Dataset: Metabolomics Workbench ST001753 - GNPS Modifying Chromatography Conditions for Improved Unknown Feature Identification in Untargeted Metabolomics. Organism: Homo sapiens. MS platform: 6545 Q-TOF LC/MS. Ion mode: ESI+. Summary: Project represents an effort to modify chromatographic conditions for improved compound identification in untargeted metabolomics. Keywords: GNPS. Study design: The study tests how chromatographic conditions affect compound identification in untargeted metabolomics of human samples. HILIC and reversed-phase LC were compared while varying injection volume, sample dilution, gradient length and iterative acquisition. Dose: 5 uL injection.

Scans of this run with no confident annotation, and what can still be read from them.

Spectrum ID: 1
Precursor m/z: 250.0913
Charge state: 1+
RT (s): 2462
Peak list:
55.0543  524 = C4H7+ / 60.0443  1000 = C2H6NO+ / 60.0678  60 / 69.0336  632 = C4H5O+ / 72.0451  593 = C3H6NO+ / 74.0597  473 = C3H8NO+
81.0344  205 = C5H5O+ / 84.0438  928 = C4H6NO+ / 88.0390  759 = C3H6NO2+ / 88.0743  37 / 96.0437  256 = C5H6NO+ / 97.0273  518
98.0590  578 = C5H8NO+ / 98.9849  267 / 101.0210  246 / 102.0546  109 = C4H8NO2+ / 106.0455  620 / 112.0380  787
117.0566  576 = C8H7N+• / 142.0480  548 / 161.0731  309 / 161.1118  34 / 162.1242  75 / 172.0568  417
204.0857  326 = C8H14NO5+ loss of CH2O2 / 204.1359  153 / 223.9682  78 / 232.0820  941 = C9H14NO6+ loss of H2O
Annotation: C9H16NO7+; most likely C9H15NO7 as [M+H]+. No structure assigned.
Ranked candidates for C9H15NO7 [M+H]+: 5-acetamido-3,5-dideoxy-arabino-hept-2-ulopyranosonic acid, CC(=O)NC1C(O)CC(O)(C(=O)O)OC1CO 0.14; CC(=O)NC1C(C(=O)O)OC(CO)C(O)C1O 0.07; 3-acetamido-4,6-dihydroxy-5-methoxyoxane-2-carboxylic acid, COC1C(O)OC(C(=O)O)C(NC(C)=O)C1O 0.06; none of these 0.73

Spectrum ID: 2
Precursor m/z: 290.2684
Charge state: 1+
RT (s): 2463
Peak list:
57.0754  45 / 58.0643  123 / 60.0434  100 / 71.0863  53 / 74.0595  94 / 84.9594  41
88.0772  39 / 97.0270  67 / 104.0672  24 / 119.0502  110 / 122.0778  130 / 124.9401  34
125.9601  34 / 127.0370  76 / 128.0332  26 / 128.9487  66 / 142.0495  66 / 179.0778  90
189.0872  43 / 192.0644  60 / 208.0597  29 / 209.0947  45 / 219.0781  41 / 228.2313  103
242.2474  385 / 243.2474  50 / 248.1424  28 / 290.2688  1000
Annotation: Tentative composition C16H36NO3+.

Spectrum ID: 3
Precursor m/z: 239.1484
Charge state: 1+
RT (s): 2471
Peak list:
45.0343  1000 = C2H5O+ / 89.0595  810 = C4H9O2+ / 91.0536  170 = C7H7+ / 175.1227  45
Annotation: [M+H]+ of C10H22O6, probably pentaethylene glycol, OCCOCCOCCOCCOCCO. Likely class: Organooxygen compounds. This scan alone may not settle the call.
Ranked candidates for C10H22O6 [M+H]+: pentaethylene glycol, OCCOCCOCCOCCOCCO 0.70; none of these 0.30

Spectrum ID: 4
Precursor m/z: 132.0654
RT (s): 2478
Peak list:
42.0343  509 = C2H4N+ loss of C3H6O3 / 44.0492  111 = C2H6N+ loss of C3H4O3 / 45.0344  761 = C2H5O+ loss of C3H5NO2 / 56.0499  531 = C3H6N+ loss of C2H4O3 / 58.0642  81 = C3H8N+ loss of C2H2O3 / 60.0449  173 = C2H6NO+ loss of C3H4O2
62.9293  1000 / 67.9350  62 / 74.0607  572 = C3H8NO+ loss of C2H2O2 / 86.0467  39 / 86.0587  100 / 86.0941  55
90.0546  70 = C3H8NO2+ loss of C2H2O / 103.9546  177
Annotation: C5H10NO3+; most likely C5H9NO3 as [M+H]+. No structure assigned.
Ranked candidates for C5H9NO3 [M+H]+: 3-(2-hydroxyethyl)-1,3-oxazolidin-5-one, O=C1CN(CCO)CO1 0.08; 3-(2-hydroxyethyl)-1,3-oxazolidin-4-one, O=C1COCN1CCO 0.05; none of these 0.87

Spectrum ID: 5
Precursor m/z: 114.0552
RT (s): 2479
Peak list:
44.0506  131 / 56.0497  1000 = C3H6N+ loss of C2H2O2 / 58.0295  198 = C2H4NO+ loss of C3H4O / 58.0658  89 = C3H8N+ loss of C2O2 / 59.0121  144 = C2H3O2+ loss of C3H5N / 86.0605  132 = C4H8NO+ loss of CO
Annotation: C5H8NO2+; most likely C5H7NO2 as [M+H]+. No structure assigned.
Ranked candidates for C5H7NO2 [M+H]+: N-Methylsuccinimide, CN1C(=O)CCC1=O 0.18; 2-ethylidene-1,3-oxazolidin-4-one, CC=C1NC(=O)CO1 0.03; none of these 0.79

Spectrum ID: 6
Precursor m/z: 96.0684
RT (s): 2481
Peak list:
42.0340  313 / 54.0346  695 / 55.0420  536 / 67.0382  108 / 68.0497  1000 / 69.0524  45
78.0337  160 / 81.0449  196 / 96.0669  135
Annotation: By mass alone: 81.0449 C4H5N2+, 68.0497 C4H6N+, 54.0346 C3H4N+, 42.0340 C2H4N+. No formula scored well. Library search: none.

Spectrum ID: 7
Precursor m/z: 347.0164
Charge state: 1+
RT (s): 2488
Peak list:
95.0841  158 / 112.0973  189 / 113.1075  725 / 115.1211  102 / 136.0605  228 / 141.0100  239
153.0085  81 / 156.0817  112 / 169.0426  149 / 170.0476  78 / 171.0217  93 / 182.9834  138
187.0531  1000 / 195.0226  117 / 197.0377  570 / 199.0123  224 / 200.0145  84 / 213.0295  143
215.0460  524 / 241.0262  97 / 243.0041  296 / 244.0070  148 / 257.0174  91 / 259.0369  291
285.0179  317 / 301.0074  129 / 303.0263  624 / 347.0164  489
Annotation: Losses from the precursor: CO2 to 303.0263. By mass alone: 113.1075 C6H13N2+. No formula scored well. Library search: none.

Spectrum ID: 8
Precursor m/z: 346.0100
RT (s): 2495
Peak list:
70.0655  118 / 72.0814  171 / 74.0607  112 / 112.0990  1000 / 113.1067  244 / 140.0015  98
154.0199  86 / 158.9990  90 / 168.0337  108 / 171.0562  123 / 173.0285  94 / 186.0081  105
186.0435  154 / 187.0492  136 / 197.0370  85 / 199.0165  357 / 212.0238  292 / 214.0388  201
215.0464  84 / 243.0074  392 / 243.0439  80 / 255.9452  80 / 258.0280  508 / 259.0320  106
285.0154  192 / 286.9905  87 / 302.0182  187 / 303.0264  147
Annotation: By mass alone: 113.1067 C6H13N2+, 74.0607 C3H8NO+, 72.0814 C4H10N+, 70.0655 C4H8N+. No formula scored well. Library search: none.

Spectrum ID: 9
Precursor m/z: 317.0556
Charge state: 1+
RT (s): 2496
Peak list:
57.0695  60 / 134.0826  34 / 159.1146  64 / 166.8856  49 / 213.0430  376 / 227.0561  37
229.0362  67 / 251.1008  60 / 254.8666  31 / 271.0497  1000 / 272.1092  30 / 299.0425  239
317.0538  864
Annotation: Losses from the precursor: CH2O2 to 271.0497. By mass alone: 57.0695 C4H9+. Tentative formulas, best first: C10H13N4O6S+ (65% of fragment height). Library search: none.

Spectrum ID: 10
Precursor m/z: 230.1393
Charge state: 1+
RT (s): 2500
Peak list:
43.0181  89 / 43.0545  292 = C3H7+ / 70.0656  158 = C4H8N+ / 70.0929  11 / 71.0829  21 / 99.9715  22
107.0596  47 = C6H7N2+ / 123.1169  71 / 124.0867  318 = C6H10N3+ / 147.0938  58 / 148.0857  174 / 149.0807  181
189.1143  31 = C10H13N4+ loss of C2H3N / 212.1693  13 / 212.2335  42 / 213.1062  28 / 230.1393  1000 = C12H16N5+ (precursor)
Annotation: Ion formula C12H16N5+; adduct and structure open. Likely class: Diazines. This scan alone may not settle the call.

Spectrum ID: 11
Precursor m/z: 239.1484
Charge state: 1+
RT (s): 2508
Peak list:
43.0175  61 = C2H3O+ / 45.0339  1000 = C2H5O+ / 46.0369  70 / 73.0644  30 / 89.0596  211 = C4H9O2+ / 95.0845  203 = C7H11+
109.1014  51 = C8H13+ / 133.0848  283 = C6H13O3+ / 181.0844  37 / 221.0738  52
Annotation: Likely pentaethylene glycol, OCCOCCOCCOCCOCCO or a close isomer (C10H22O6, [M+H]+).
Ranked candidates for C10H22O6 [M+H]+: pentaethylene glycol, OCCOCCOCCOCCOCCO 0.37; none of these 0.63

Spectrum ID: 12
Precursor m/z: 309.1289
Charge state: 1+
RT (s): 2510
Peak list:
81.0338  229 = C5H5O+ / 84.0428  130 / 97.0288  366 = C5H5O2+ / 121.0295  126 / 123.0777  134 / 123.1183  195
127.0369  107 / 130.0505  233 = C5H8NO3+ / 147.0775  93 / 148.0720  106 / 157.0575  165 / 176.0694  244 = C10H10NO2+
180.0658  271 = C9H10NO3+ / 183.0726  96 / 192.0627  321 / 193.0932  138 / 194.0780  265 / 202.0845  170
208.0579  1000 / 209.0898  173 / 225.0866  608 = C10H13N2O4+ loss of CH8O4 / 226.0730  270 / 238.0735  112 / 255.0946  474
256.0795  143 / 273.1049  217 / 274.1094  99 / 309.1249  329
Annotation: [M+H]+ of C11H20N2O8; a weak lead is NC(=O)CCC(NCC(=O)C(O)C(O)C(O)CO)C(=O)O or something close to it. Likely class: Carboxylic acids and derivatives.
Ranked candidates for C11H20N2O8 [M+H]+: NC(=O)CCC(NCC(=O)C(O)C(O)C(O)CO)C(=O)O 0.45; NC(=O)CCC(NC(C=O)C(O)C(O)C(O)CO)C(=O)O (in silico) 0.03; none of these 0.52

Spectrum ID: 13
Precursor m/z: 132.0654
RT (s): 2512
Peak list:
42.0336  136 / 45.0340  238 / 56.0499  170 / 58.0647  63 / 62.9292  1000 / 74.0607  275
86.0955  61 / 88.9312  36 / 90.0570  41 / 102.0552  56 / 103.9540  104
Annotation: C5H10NO3+; most likely C5H9NO3 as [M+H]+. No structure assigned. Some main peaks are unassigned, so the spectrum may be mixed.

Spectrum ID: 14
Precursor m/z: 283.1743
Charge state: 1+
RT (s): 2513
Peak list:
45.0339  1000 = C2H5O+ / 74.0032  52 / 83.0852  73 = C6H11+ / 89.0583  132 / 113.0618  89 / 133.0879  73
150.0874  56 / 177.0909  139 / 177.1077  109 / 267.0605  60
Annotation: [M+H]+ of C12H26O7, probably Hexaethylene glycol, OCCOCCOCCOCCOCCOCCO. This scan alone may not settle the call.
Ranked candidates for C12H26O7 [M+H]+: Hexaethylene glycol, OCCOCCOCCOCCOCCOCCO 0.81; none of these 0.19

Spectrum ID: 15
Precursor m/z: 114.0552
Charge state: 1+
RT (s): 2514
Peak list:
44.0502  625 = C2H6N+ loss of C3H2O2 / 44.0704  34 / 56.0499  1000 = C3H6N+ loss of C2H2O2 / 57.0446  455 / 58.0299  138 / 59.0131  36
86.0574  172
Annotation: C5H8NO2+; most likely C5H7NO2 as [M+H]+. No structure assigned.
Ranked candidates for C5H7NO2 [M+H]+: N-Methylsuccinimide, CN1C(=O)CCC1=O 0.17; 2-ethylidene-1,3-oxazolidin-4-one, CC=C1NC(=O)CO1 0.03; none of these 0.80
